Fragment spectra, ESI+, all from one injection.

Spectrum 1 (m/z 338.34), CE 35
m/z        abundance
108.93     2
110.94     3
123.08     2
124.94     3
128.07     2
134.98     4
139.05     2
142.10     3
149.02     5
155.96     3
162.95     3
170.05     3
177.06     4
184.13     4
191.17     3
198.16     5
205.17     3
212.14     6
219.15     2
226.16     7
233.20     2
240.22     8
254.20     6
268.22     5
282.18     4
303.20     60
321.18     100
Tentative composition C22H44NO+. The call may need more than this one scan. Elutes at 4448 s.

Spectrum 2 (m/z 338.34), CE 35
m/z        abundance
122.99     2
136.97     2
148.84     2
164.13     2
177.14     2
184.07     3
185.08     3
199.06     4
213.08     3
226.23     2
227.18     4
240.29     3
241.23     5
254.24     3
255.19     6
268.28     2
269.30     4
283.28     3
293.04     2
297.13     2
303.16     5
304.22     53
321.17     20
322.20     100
Tentative composition C22H44NO+. The call may need more than this one scan. Elutes at 4449 s.

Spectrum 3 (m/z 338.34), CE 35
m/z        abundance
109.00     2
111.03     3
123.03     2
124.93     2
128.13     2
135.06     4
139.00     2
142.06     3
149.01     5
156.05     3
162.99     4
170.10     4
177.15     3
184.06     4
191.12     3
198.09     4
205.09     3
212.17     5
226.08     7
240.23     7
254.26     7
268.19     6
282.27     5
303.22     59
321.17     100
Tentative composition C22H44NO+. The call may need more than this one scan. Elutes at 4450 s.

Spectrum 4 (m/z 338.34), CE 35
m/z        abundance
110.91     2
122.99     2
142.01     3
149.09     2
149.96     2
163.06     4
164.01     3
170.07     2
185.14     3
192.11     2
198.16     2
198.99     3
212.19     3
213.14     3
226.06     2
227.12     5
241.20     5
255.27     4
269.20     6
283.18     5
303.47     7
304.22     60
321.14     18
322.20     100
Tentative composition C22H44NO+. The call may need more than this one scan. Elutes at 4451 s.

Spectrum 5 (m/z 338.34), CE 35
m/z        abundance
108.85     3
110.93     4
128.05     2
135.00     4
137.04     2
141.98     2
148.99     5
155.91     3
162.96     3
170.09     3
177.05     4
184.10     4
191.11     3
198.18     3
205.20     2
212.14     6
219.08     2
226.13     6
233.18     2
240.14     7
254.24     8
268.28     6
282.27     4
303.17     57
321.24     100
Tentative composition C22H44NO+. The call may need more than this one scan. Elutes at 4452 s.

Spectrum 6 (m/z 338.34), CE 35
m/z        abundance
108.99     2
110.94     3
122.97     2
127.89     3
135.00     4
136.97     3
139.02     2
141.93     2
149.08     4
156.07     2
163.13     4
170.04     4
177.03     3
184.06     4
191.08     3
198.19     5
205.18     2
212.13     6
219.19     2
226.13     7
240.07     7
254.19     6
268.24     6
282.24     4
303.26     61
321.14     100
Tentative composition C22H44NO+. The call may need more than this one scan. Elutes at 4454 s.

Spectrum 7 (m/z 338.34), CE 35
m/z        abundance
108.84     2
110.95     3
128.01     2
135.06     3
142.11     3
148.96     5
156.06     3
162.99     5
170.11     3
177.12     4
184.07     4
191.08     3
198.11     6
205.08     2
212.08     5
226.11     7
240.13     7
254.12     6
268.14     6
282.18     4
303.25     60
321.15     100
Tentative composition C22H44NO+. The call may need more than this one scan. Elutes at 4456 s.

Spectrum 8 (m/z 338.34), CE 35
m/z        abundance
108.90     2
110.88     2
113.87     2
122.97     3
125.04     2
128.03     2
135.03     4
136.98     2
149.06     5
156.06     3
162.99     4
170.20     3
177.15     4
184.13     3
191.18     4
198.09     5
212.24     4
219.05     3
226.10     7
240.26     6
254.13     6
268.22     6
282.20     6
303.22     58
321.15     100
Tentative composition C22H44NO+. The call may need more than this one scan. Elutes at 4458 s.

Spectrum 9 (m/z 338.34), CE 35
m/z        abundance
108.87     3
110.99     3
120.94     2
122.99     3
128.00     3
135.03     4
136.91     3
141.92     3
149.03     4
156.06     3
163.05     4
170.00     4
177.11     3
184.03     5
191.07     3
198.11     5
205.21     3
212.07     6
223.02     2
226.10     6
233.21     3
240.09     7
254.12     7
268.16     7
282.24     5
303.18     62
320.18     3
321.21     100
Tentative composition C22H44NO+. The call may need more than this one scan. Elutes at 4460 s.

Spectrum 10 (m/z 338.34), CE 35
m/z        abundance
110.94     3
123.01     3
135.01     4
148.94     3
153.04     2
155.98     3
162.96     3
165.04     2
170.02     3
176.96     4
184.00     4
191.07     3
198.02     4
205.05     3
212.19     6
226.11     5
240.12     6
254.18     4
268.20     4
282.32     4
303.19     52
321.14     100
Tentative composition C22H44NO+. The call may need more than this one scan. Elutes at 4462 s.

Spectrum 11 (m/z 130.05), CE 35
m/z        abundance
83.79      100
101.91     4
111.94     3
Tentative composition C5H8NO3+. The call may need more than this one scan. Elutes at 4497 s.

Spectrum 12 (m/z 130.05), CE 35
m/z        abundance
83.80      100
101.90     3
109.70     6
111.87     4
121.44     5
Tentative composition C5H8NO3+. The call may need more than this one scan. Elutes at 4527 s.

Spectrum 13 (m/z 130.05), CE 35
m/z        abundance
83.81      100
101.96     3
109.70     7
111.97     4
Tentative composition C5H8NO3+. The call may need more than this one scan. Elutes at 4550 s.

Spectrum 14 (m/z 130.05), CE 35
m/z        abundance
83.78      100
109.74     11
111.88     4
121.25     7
Tentative composition C5H8NO3+. The call may need more than this one scan. Elutes at 4580 s.

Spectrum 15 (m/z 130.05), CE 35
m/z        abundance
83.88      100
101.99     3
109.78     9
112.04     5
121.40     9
Tentative composition C5H8NO3+. The call may need more than this one scan. Elutes at 4672 s.

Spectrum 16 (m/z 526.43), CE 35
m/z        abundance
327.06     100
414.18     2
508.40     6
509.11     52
Tentative composition C27H60NO8+. The call may need more than this one scan. Elutes at 4676 s.

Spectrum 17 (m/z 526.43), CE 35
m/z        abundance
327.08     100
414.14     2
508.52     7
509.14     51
Tentative composition C27H60NO8+. The call may need more than this one scan. Elutes at 4805 s.

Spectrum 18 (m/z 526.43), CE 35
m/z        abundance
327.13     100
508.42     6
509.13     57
Tentative composition C27H60NO8+. The call may need more than this one scan. Elutes at 4809 s.

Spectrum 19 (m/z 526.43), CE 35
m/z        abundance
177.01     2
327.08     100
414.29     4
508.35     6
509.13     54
Tentative composition C27H60NO8+. The call may need more than this one scan. Elutes at 4819 s.

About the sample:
Species named by the depositors: Solanum lycopersicum
Mass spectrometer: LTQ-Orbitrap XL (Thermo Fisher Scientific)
Sample metadata: isolate: KTP001; organism: Solanum lycopersicum; dev stage: stage 4 fruit; tissue: fruit
Dataset: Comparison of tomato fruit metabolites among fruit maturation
